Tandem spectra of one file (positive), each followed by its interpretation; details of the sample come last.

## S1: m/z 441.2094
105.033 / 4; 163.074 / 5; 178.999 / 4; 197.075 / 6; 211.093 / 18 C9H16NaO4+; 231.123 / 5 C11H19O5+; 245.138 / 4; 253.103 / 8 C11H18NaO5+; 261.109 / 6 C13H18NaO4+; 267.119 / 19; 295.090 / 4; 397.015 / 4; 439.231 / 4; 441.209 / 100 C20H34NaO9+ precursor
Result: Ion formula probably C20H34NaO9+. tR 4.5 min.

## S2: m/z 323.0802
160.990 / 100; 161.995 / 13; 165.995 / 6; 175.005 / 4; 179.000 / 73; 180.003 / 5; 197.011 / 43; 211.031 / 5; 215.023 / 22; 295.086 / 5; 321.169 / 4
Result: Reads as metal adduct ion. tR 4.6 min.

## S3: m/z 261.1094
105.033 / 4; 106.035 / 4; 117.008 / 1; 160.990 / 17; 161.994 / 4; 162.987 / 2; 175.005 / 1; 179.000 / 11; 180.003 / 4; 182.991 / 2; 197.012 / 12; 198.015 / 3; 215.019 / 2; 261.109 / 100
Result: The ion is C13H18NaO4+. Another ion of the same compound would help confirm this. tR 4.6 min.

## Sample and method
Organism: Homo sapiens
MS platform: maXis
Preparation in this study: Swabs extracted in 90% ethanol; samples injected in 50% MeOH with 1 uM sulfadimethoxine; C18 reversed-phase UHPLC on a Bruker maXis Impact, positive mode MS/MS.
Treatment: after probiotic supplement
Clinical group: pregnant
Material: rectal swab
Method: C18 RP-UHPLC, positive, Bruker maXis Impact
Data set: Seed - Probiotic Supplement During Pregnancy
